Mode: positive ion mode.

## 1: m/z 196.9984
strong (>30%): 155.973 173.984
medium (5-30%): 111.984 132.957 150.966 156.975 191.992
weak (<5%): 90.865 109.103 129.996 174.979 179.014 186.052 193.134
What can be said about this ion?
Likely inorganic or metal-containing ion. (p = 0.80). Retention time: 1.4 min.

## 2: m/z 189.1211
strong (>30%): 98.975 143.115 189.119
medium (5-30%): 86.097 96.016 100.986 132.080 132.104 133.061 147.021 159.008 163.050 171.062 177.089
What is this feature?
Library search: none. No confident formula. Mass differences fit CH2O2 to 143.115. Retention time: 1.5 min.

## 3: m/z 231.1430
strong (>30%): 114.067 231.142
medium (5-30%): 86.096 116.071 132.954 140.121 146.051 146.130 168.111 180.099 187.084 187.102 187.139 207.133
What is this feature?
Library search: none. No confident formula. Fragments with one fitting formula: 116.071 C5H10NO2+, 86.096 C5H12N+. Retention time: 1.5 min.

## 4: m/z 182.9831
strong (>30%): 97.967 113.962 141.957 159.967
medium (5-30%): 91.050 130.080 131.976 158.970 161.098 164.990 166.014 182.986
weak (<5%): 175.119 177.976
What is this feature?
Likely inorganic or metal-containing ion. (p = 0.80). Retention time: 1.5 min.

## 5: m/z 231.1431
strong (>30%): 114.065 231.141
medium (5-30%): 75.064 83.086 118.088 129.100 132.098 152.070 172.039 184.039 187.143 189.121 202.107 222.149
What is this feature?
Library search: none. Tentative formulas, best first: C9H19N4O3+ 0.11. Fragments with one fitting formula: 83.086 C6H11+. Retention time: 1.5 min.

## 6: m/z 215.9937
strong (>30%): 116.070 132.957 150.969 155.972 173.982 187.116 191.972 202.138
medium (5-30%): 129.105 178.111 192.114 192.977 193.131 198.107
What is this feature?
Likely inorganic or metal-containing ion. A better scan would help confirm this. (p = 0.78). Retention time: 1.5 min.

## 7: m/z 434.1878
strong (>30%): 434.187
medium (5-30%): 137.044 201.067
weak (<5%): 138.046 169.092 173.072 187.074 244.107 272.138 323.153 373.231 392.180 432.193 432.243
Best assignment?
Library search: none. Tentative formulas, best first: C19H29N3NaO7+ 0.22. Retention time: 1.5 min.

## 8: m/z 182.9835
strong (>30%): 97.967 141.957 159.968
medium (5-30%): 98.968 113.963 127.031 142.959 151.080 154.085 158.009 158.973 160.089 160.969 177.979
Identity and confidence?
Likely inorganic or metal-containing ion. (p = 0.80). Retention time: 1.5 min.

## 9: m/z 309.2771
strong (>30%): 83.085 [C6H11+] 97.099 [C7H13+] 109.100 [C8H13+] 121.100 [C9H13+] 133.099 [C10H13+] 135.116 [C10H15+] 149.130 [C11H17+] 163.145 213.122 245.223 [C18H29+] 246.225 247.240 [C18H31+] 263.233 [C18H31O+] 309.279 [C20H37O2+ (precursor)]
Annotation?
A weak lead: FA 18:2 ethyl ester, C20H36O2, [M+H]+. (p = 0.53). Retention time: 1.5 min.

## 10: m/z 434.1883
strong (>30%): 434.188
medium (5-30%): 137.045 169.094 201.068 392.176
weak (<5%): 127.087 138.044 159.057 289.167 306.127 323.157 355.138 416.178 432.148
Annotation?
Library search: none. Tentative formulas, best first: C25H28N3O2S+ 0.48; C21H28N3O7+ 0.25; C22H26F2N3O4+ 0.18. Mass differences fit H2O to 416.178, C2H2O to 392.176. Retention time: 1.5 min.

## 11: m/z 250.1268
strong (>30%): 126.054 [C6H8NO2+] 186.073 [C8H12NO4+] 204.084 [C8H14NO5+]
medium (5-30%): 138.053 [C7H8NO2+] 144.063 [C6H10NO3+] 168.060 205.087 250.127 [C10H20NO6+ (precursor)]
weak (<5%): 84.044 97.024 98.059 [C5H8NO+] 127.055 187.077 206.089
Which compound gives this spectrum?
Tentatively CCOC1OC(CO)C(O)C(O)C1NC(C)=O (C10H19NO6, [M+H]+). Likely class: Organooxygen compounds. (p = 0.61). Retention time: 1.5 min.
Ranked candidates for C10H19NO6 [M+H]+: CCOC1OC(CO)C(O)C(O)C1NC(C)=O (0.61) | something else (0.39)

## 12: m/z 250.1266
strong (>30%): 126.054 [C6H8NO2+] 186.075 [C8H12NO4+] 204.085 [C8H14NO5+]
medium (5-30%): 84.044 [C4H6NO+] 138.054 [C7H8NO2+] 144.065 [C6H10NO3+] 205.089 250.127 [C10H20NO6+ (precursor)]
weak (<5%): 84.080 96.044 116.069 168.065 187.079 234.119
Which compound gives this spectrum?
Tentatively CCOC1OC(CO)C(O)C(O)C1NC(C)=O (C10H19NO6, [M+H]+). Likely class: Organooxygen compounds. (p = 0.61). Retention time: 1.6 min.
Ranked candidates for C10H19NO6 [M+H]+: CCOC1OC(CO)C(O)C(O)C1NC(C)=O (0.61) | something else (0.39)

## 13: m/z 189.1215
strong (>30%): 86.095 [C5H12N+] 132.101 [C6H14NO2+] 143.118 [C7H15N2O+] 189.121 [C8H17N2O3+ (precursor)]
medium (5-30%): 87.100 116.965 125.058 [C7H9O2+] 133.110 144.009 144.121 144.990 171.106 181.864 186.099
What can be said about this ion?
Tentatively Gly-Leu, CC(C)CC(NC(=O)CN)C(=O)O or a related isomer (C8H16N2O3, [M+H]+). Likely class: Carboxylic acids and derivatives. (p = 0.58). Retention time: 1.6 min.
Ranked candidates for C8H16N2O3 [M+H]+: Gly-Leu, CC(C)CC(NC(=O)CN)C(=O)O (0.58) | Gly-Ile, CCC(C)C(NC(=O)CN)C(=O)O (0.07) | H-Gly-NLE-OH, CCCCC(NC(=O)CN)C(=O)O (0.07) | something else (0.28)

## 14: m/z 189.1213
strong (>30%): 132.101 [C6H14NO2+] 143.116 [C7H15N2O+] 189.121 [C8H17N2O3+ (precursor)]
medium (5-30%): 86.096 [C5H12N+] 90.948 144.120 171.110
weak (<5%): 83.084 [C6H11+] 118.083 144.076 145.105 163.054 166.130 185.094
Which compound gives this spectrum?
Likely Gly-Leu, CC(C)CC(NC(=O)CN)C(=O)O or a close isomer (C8H16N2O3, [M+H]+). Likely class: Carboxylic acids and derivatives. A better scan would help confirm this. (p = 0.75). Retention time: 1.6 min.
Ranked candidates for C8H16N2O3 [M+H]+: Gly-Leu, CC(C)CC(NC(=O)CN)C(=O)O (0.75) | Gly-Ile, CCC(C)C(NC(=O)CN)C(=O)O (0.03) | something else (0.22)

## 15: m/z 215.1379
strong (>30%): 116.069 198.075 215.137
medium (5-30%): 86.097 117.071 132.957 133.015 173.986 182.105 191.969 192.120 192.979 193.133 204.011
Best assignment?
Composition C10H19N2O3+; not identified further. A better scan would help confirm this. Retention time: 1.6 min.

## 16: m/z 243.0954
strong (>30%): 127.048 [C5H7N2O2+]
medium (5-30%): 86.095 [C5H12N+] 99.043 [C5H7O2+] 117.055 [C5H9O3+] 128.052
weak (<5%): 81.033 [C5H5O+] 84.079 [C5H10N+] 116.070 [C5H10NO2+] 124.074 129.102 173.979 198.108 224.088 228.056
What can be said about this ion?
[M+H]+ of C10H14N2O5, probably Thymidine, Cc1cn(C2CC(O)C(CO)O2)c(=O)[nH]c1=O. Likely class: Pyrimidine nucleosides. (p = 0.81). Retention time: 1.6 min.
Ranked candidates for C10H14N2O5 [M+H]+: Thymidine, Cc1cn(C2CC(O)C(CO)O2)c(=O)[nH]c1=O (0.81) | CC=C1C(=O)NC(=O)N1C1CC(O)C(CO)O1 (0.04) | something else (0.15)

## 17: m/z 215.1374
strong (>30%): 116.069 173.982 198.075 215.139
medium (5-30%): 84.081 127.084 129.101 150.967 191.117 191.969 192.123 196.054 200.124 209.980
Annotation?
Composition C10H19N2O3+; not identified further. A better scan would help confirm this. Retention time: 1.6 min.

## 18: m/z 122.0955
strong (>30%): 105.069 [C8H9+] 122.096 [C8H12N+ (precursor)]
medium (5-30%): 78.984 99.947 106.072 113.960
weak (<5%): 96.043
What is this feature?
Composition C8H12N+; not identified further. A better scan would help confirm this. (p = 0.98). Retention time: 1.6 min.

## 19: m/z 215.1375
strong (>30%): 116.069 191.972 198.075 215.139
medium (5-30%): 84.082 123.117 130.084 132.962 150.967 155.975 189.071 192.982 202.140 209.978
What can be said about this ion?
Composition C10H19N2O3+; not identified further. A better scan would help confirm this. Some main peaks are unassigned, so the spectrum may be mixed. Retention time: 1.6 min.

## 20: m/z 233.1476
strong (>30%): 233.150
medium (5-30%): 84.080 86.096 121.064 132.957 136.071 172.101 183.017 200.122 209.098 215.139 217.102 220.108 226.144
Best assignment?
Composition C10H21N2O4+; not identified further. A better scan would help confirm this. Retention time: 1.6 min.

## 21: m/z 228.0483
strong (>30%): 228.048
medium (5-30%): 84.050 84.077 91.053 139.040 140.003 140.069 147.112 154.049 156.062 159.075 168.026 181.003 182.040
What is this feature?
Composition C9H10NO6+; not identified further. A better scan would help confirm this. Retention time: 1.6 min.

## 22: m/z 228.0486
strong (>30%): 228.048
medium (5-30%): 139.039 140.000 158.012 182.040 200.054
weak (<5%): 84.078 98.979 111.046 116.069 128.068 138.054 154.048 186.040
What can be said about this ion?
Composition C9H10NO6+; not identified further. A better scan would help confirm this. Retention time: 1.6 min.

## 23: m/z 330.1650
strong (>30%): 116.070 [C5H10NO2+] 148.056 185.127 [C9H17N2O2+] 328.165 328.185
medium (5-30%): 128.071 [C6H10NO2+] 197.120 215.097 231.134 [C10H19N2O4+] 301.159 311.290 314.142 328.656 330.168
Identity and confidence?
Best ion formula, uncertain: C14H24N3O6+. A better scan would help confirm this. (p = 0.82). Retention time: 1.7 min.
Ranked candidates: Asp-Pro-Val, CC(C)C(NC(=O)C1CCCN1C(=O)C(N)CC(=O)O)C(=O)O as [M+H]+ (0.22) | CCCC(NC(=O)C1CCCN1C(=O)C(N)CC(=O)O)C(=O)O as [M+H]+ (in silico) (0.03) | CC(C)C(NC(=O)C(CO)NC(=O)CCCC(N)C(=O)O)C(=O)O as [M+H-H2O]+ (0.03) | something else (0.72)

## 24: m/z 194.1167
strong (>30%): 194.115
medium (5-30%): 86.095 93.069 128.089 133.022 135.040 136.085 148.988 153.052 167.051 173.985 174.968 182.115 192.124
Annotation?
Best ion formula, uncertain: C11H16NO2+. Retention time: 1.7 min.

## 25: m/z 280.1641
strong (>30%): 84.079 [C5H10N+] 176.067 280.165 [C14H22N3O3+ (precursor)]
medium (5-30%): 84.045 [C4H6NO+] 111.045 [C6H7O2+] 134.060 [C8H8NO+] 136.059 136.078 143.120 150.076 235.105 [C12H15N2O3+] 237.219 264.124 278.164
Which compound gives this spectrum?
Likely formula C14H21N3O3 ([M+H]+, ion C14H22N3O3+). A better scan would help confirm this. (p = 0.75). Retention time: 1.7 min.

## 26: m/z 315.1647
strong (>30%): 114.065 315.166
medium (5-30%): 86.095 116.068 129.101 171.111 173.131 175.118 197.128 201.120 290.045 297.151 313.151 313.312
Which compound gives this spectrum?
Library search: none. Tentative formulas, best first: C13H23N4O5+ 0.66. If right, neutral C13H22N4O5, [M+H]+. Under C13H23N4O5+: assigned ions: 297.151 C13H21N4O4+, 201.120 C9H17N2O3+, 197.128 C10H17N2O2+, 175.118 C6H15N4O2+, 171.111 C8H15N2O2+, 129.101 C6H13N2O+, 114.065 C4H8N3O+, 86.095 C5H12N+. Mass differences fit H2O to 297.151. Retention time: 1.7 min.

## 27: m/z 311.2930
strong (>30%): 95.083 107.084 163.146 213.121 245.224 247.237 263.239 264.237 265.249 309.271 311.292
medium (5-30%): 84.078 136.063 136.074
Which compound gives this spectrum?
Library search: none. No confident formula. Mass differences fit C2H6O to 265.249. Retention time: 1.7 min.

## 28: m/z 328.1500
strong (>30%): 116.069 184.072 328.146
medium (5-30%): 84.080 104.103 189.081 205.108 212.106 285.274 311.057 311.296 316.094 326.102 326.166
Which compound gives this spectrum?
Best ion formula, uncertain: C12H27NO7P+. A better scan would help confirm this. Retention time: 1.7 min.

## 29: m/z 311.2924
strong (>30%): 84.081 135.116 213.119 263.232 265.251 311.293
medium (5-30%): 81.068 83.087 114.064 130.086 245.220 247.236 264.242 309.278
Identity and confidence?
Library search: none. No confident formula. Mass differences fit C2H6O to 265.251. Fragments with one fitting formula: 84.081 C5H10N+. Retention time: 1.7 min.

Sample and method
Source: Mus musculus
Acquired on: maXis
Antibiotics: none
Time: 11 months
Material: feces
Health: NASH,lean, adenomas
Extract: ethanol-water (9:1)
Genotype: wild type
Strain: C57Bl/6
Method: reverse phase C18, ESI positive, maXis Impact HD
Treatment: normal chow diet
Title: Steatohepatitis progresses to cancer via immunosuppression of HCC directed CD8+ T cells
